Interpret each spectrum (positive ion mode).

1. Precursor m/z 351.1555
m/z 69.0344: 4% (C4H5O+), 70.0659: 4% (C4H8N+), 86.0971: 4% (C5H12N+), 109.0652: 5% (C7H9O+), 110.0606: 4% (C6H8NO+), 111.0446: 4% (C6H7O2+), 120.0810: 5% (C8H10N+), 124.0760: 4% (C7H10NO+), 136.0762: 3% (C8H10NO+), 147.0806: 3% (C10H11O+), 199.1104: 4%, 218.1174: 3% (C13H16NO2+), 246.0754: 4%, 260.1288: 4% (C15H18NO3+ (loss of C2H5NO3)), 273.1230: 4% (C15H17N2O3+ (loss of C2H6O3)), 274.1073: 4% (C15H16NO4+ (loss of C2H7NO2)), 277.1190: 4% (C14H17N2O4+ (loss of C3H6O2)), 288.1231: 4% (C16H18NO4+ (loss of CH5NO2)), 289.1179: 4% (C15H17N2O4+ (loss of C2H6O2)), 289.1553: 4% (C16H21N2O3+ (loss of CH2O3)), 291.1343: 5% (C15H19N2O4+ (loss of C2H4O2)), 301.1180: 6% (C16H17N2O4+ (loss of CH6O2)), 305.1113: 5%, 305.1492: 6% (C16H21N2O4+ (loss of CH2O2)), 306.0981: 4% (C15H16NO6+ (loss of C2H7N)), 306.1367: 5%, 315.1325: 4%, 316.1205: 4% (C17H18NO5+ (loss of H2O + NH3)), 319.1295: 10% (C16H19N2O5+ (loss of CH4O)), 332.1853: 5%, 333.1062: 10%, 333.1447: 25% (C17H21N2O5+ (loss of H2O)), 333.1843: 5%, 334.0918: 6%, 334.1307: 11% (C17H20NO6+ (loss of NH3)), 351.1561: 100% (C17H23N2O6+ precursor)
Annotation: C17H23N2O6+; most likely C17H22N2O6 as [M+H]+. No structure assigned. Observed at 205 s.

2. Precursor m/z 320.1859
m/z 70.0661: 2%, 84.0451: 4% (C4H6NO+), 86.0607: 2%, 86.0971: 3% (C5H12N+), 96.0813: 4% (C6H10N+), 98.0604: 5% (C5H8NO+), 110.0603: 3% (C6H8NO+), 110.0970: 3% (C7H12N+), 116.0711: 3% (C5H10NO2+), 124.0762: 3% (C7H10NO+), 202.1228: 8% (C13H16NO+), 202.1588: 2%, 206.0498: 3%, 214.0871: 2%, 229.0974: 4%, 230.1184: 2%, 230.1540: 61% (C15H20NO+ (loss of C3H6O3)), 231.1578: 8%, 232.1339: 2%, 240.1372: 5%, 248.1277: 3% (C14H18NO3+ (loss of C4H8O)), 256.1331: 3% (C16H18NO2+ (loss of C2H8O2)), 258.1490: 28% (C16H20NO2+ (loss of C2H6O2)), 259.1498: 3%, 260.1282: 3% (C15H18NO3+ (loss of C3H8O)), 261.1247: 2%, 275.1026: 4%, 275.1390: 5%, 276.1595: 11% (C16H22NO3+ (loss of C2H4O)), 289.1179: 9%, 302.1074: 3%, 302.1405: 5%, 302.1749: 3% (C18H24NO3+ (loss of H2O)), 303.0981: 7%, 303.1342: 16%, 320.1864: 100% (C18H26NO4+ precursor)
Annotation: Ion formula probably C18H26NO4+. Observed at 203 s.

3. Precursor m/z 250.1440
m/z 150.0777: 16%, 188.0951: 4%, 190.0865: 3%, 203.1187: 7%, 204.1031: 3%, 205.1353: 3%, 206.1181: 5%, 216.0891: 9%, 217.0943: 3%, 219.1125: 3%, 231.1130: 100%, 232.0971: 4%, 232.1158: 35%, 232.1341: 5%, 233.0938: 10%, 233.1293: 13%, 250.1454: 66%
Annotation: Ion formula probably C14H20NO3+. Observed at 207 s.

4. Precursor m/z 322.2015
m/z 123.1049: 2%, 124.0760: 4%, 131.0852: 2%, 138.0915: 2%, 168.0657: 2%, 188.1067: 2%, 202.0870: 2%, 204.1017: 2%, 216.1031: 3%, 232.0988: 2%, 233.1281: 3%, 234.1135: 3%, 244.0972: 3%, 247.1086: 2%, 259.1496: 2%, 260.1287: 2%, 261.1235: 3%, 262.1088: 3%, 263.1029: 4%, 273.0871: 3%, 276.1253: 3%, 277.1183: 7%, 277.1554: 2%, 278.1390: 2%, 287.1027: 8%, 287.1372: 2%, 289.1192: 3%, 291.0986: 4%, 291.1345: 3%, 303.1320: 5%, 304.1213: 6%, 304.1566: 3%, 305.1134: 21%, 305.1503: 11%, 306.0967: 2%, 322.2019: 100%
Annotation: Ion formula probably C18H28NO4+. Observed at 204 s.

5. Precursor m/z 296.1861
m/z 84.0452: 3% (C4H6NO+), 87.0448: 6% (C4H7O2+), 89.0604: 11%, 103.0395: 16% (C4H7O3+), 105.0707: 2% (C8H9+), 110.0604: 2% (C6H8NO+), 120.0812: 13% (C8H10N+), 121.0848: 2%, 124.0762: 4% (C7H10NO+), 131.0706: 2% (C6H11O3+), 133.0861: 4%, 136.0758: 8% (C8H10NO+), 150.0778: 7%, 161.0966: 3% (C11H13O+), 166.0863: 6% (C9H12NO2+), 190.0863: 3%, 204.1022: 2%, 206.1185: 3% (C12H16NO2+ (loss of C4H10O2)), 208.0978: 2% (C11H14NO3+ (loss of C5H12O)), 218.0817: 3%, 232.0974: 4%, 233.1289: 2%, 234.1126: 3% (C13H16NO3+ (loss of C3H10O)), 236.0914: 3%, 250.1062: 3%, 251.1412: 3%, 260.0930: 2%, 277.1191: 4%, 277.1550: 2%, 278.1028: 10%, 278.1396: 5%, 278.1764: 5% (C16H24NO3+ (loss of H2O)), 279.0990: 4%, 279.1346: 6%, 280.1186: 4%, 296.1862: 100% (C16H26NO4+ precursor)
Annotation: Ion formula probably C16H26NO4+. Observed at 207 s.

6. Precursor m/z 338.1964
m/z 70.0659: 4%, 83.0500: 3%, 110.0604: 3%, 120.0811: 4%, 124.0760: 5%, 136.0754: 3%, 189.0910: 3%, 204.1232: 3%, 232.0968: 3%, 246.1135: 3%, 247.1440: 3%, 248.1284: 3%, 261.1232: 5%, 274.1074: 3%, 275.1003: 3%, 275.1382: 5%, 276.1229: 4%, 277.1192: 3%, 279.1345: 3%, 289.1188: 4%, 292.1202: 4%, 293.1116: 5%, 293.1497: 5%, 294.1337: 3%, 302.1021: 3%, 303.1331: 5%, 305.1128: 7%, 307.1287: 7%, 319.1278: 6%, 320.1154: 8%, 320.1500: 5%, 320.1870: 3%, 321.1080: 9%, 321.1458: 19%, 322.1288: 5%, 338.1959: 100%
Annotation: Ion formula probably C18H28NO5+. This scan alone may not settle the call. Observed at 207 s.

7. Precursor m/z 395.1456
m/z 70.0661: 17% (C4H8N+), 72.0818: 13% (C4H10N+), 84.0454: 18% (C4H6NO+), 86.0975: 16% (C5H12N+), 98.0610: 12% (C5H8NO+), 111.0448: 12% (C6H7O2+), 120.0817: 16% (C8H10N+), 124.0767: 15% (C7H10NO+), 126.0555: 17% (C6H8NO2+), 136.0757: 13% (C8H10NO+), 138.0560: 14% (C7H8NO2+), 144.0664: 16% (C6H10NO3+), 164.0710: 12% (C9H10NO2+), 180.0662: 13% (C9H10NO3+), 242.1193: 11% (C15H16NO2+), 286.1096: 15% (C16H16NO4+), 288.1254: 11% (C16H18NO4+), 317.1128: 13% (C16H17N2O5+ (loss of C2H6O3)), 321.1447: 12% (C16H21N2O5+ (loss of C2H2O3)), 331.1291: 17% (C17H19N2O5+ (loss of CH2O2 + H2O)), 332.1154: 13% (C17H18NO6+ (loss of CH5NO2)), 333.1084: 11% (C16H17N2O6+ (loss of C2H6O2)), 333.1454: 13% (C17H21N2O5+ (loss of CH2O3)), 335.1257: 17% (C16H19N2O6+ (loss of C2H4O2)), 345.1088: 12% (C17H17N2O6+ (loss of CH6O2)), 349.1373: 23%, 350.1248: 13% (C17H20NO7+ (loss of CH3NO)), 359.1249: 25% (C18H19N2O6+ (loss of 2 H2O)), 360.1106: 17% (C18H18NO7+ (loss of H2O + NH3)), 360.1486: 11%, 363.1193: 17% (C17H19N2O7+ (loss of CH4O)), 376.1463: 11%, 377.1345: 73% (C18H21N2O7+ (loss of H2O)), 377.1759: 33%, 378.1164: 27%, 395.1452: 100% (C18H23N2O8+ precursor)
Annotation: C18H23N2O8+; most likely C18H22N2O8 as [M+H]+. No structure assigned. Observed at 206 s.

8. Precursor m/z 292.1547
m/z 70.0661: 4% (C4H8N+), 96.0813: 2% (C6H10N+), 122.0605: 2% (C7H8NO+), 123.0807: 2%, 124.0760: 2% (C7H10NO+), 130.0866: 14% (C6H12NO2+), 136.0758: 8% (C8H10NO+), 138.0553: 2% (C7H8NO2+), 164.0717: 2% (C9H10NO2+), 176.1070: 3% (C11H14NO+), 202.1230: 2% (C13H16NO+ (loss of C3H6O3)), 204.1022: 2% (C12H14NO2+ (loss of C4H8O2)), 215.1187: 2%, 218.1184: 2% (C13H16NO2+ (loss of C3H6O2)), 231.1151: 3%, 231.1493: 4%, 232.0976: 3% (C13H14NO3+ (loss of C3H8O)), 232.1334: 2% (C14H18NO2+ (loss of C2H4O2)), 233.0925: 2%, 243.1135: 4%, 246.1127: 2% (C14H16NO3+ (loss of C2H6O)), 246.1494: 3% (C15H20NO2+ (loss of CH2O2)), 247.1112: 3%, 247.1439: 4%, 248.0929: 2% (C13H14NO4+ (loss of C3H8)), 248.1281: 2% (C14H18NO3+ (loss of C2H4O)), 249.1606: 2%, 260.1292: 3% (C15H18NO3+ (loss of CH4O)), 261.1246: 4%, 264.1239: 2% (C14H18NO4+ (loss of C2H4)), 273.1238: 3%, 274.1099: 4%, 274.1458: 3% (C16H20NO3+ (loss of H2O)), 275.1033: 6%, 275.1394: 17%, 292.1552: 100% (C16H22NO4+ precursor)
Annotation: Ion formula probably C16H22NO4+. Observed at 207 s.

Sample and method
Source given for the study: environmental samples
Method: laboratory 12
Extract: PPL solid-phase extraction
Material: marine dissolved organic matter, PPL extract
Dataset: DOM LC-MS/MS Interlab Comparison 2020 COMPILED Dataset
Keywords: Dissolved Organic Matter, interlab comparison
